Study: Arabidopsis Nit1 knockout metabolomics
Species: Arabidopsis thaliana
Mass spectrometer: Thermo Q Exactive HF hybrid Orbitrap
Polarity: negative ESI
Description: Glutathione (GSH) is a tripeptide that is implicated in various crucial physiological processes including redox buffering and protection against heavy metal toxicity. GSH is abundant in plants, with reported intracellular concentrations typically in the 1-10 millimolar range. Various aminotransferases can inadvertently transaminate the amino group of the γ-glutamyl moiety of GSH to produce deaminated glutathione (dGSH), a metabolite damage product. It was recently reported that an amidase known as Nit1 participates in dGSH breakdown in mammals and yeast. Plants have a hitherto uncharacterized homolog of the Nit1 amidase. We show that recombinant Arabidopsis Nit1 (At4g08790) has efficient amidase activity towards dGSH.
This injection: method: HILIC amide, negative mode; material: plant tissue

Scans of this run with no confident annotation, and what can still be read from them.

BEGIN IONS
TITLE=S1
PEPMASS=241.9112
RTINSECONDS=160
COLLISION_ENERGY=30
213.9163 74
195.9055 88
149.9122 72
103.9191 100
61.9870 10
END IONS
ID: Reads as inorganic or metal-containing ion. Estimated probability 0.80. The spectrum may be mixed.

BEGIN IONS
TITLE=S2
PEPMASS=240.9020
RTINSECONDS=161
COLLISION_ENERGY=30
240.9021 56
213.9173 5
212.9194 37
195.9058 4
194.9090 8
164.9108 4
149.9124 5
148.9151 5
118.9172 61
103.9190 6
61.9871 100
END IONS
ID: Reads as inorganic or metal-containing ion. Estimated probability 0.80.

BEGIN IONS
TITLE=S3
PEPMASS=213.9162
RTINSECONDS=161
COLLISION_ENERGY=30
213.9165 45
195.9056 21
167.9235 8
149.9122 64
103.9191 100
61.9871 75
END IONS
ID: Reads as inorganic or metal-containing ion. Estimated probability 0.80.

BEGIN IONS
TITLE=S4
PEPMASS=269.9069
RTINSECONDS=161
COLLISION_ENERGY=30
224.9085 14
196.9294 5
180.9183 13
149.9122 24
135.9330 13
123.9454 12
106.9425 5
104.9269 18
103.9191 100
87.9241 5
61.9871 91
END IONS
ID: Reads as inorganic or metal-containing ion. Estimated probability 0.80.

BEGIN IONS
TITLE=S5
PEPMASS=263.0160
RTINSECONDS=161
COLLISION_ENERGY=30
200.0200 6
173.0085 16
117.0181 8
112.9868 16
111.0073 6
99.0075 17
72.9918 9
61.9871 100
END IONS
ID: Tentative composition C7H7N2O9-. Estimated probability 0.70.
Peak assignments: 72.9918: C2HO3-; 99.0075: C4H3O3-; 111.0073: C5H3O3-; 112.9868: C4HO4-; 117.0181: C4H5O4-; 173.0085: C6H5O6- (CH2N2O3 lost)

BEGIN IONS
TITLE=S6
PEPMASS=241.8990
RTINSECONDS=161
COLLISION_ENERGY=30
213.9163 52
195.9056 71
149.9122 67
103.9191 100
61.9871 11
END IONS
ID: Reads as inorganic or metal-containing ion. Estimated probability 0.80.

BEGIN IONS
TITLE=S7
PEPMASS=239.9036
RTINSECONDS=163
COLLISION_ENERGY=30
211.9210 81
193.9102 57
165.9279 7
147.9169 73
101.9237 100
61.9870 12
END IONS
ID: Reads as inorganic or metal-containing ion. Estimated probability 0.80.

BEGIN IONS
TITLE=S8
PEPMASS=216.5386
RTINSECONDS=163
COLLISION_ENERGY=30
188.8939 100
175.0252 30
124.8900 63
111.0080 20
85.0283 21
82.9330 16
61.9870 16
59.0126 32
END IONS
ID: Unknown.

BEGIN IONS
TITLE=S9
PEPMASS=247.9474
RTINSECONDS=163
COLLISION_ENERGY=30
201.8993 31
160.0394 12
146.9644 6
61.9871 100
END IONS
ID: Reads as inorganic or metal-containing ion. Estimated probability 0.80.

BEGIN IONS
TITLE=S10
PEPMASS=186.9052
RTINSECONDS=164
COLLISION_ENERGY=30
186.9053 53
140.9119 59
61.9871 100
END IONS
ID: Reads as inorganic or metal-containing ion. Estimated probability 0.80.

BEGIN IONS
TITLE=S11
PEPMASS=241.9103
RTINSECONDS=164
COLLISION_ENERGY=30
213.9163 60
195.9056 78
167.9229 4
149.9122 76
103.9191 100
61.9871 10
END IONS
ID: Reads as inorganic or metal-containing ion. Estimated probability 0.80. The spectrum may be mixed.

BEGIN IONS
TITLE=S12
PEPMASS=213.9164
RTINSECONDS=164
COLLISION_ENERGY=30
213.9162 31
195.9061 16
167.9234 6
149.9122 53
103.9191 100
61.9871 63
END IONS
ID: Reads as inorganic or metal-containing ion. Estimated probability 0.80.

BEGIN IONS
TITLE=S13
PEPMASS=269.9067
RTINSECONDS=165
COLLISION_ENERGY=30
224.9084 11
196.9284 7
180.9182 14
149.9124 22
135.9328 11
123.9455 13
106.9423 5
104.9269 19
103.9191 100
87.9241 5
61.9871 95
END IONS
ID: Reads as inorganic or metal-containing ion. Estimated probability 0.80.

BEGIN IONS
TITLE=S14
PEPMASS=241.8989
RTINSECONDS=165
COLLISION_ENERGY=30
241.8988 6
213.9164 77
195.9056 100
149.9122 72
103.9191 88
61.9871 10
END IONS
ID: Reads as inorganic or metal-containing ion. Estimated probability 0.80.

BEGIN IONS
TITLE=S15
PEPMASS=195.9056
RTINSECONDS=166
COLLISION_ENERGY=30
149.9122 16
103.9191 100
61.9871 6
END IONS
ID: Reads as inorganic or metal-containing ion. Estimated probability 0.80.
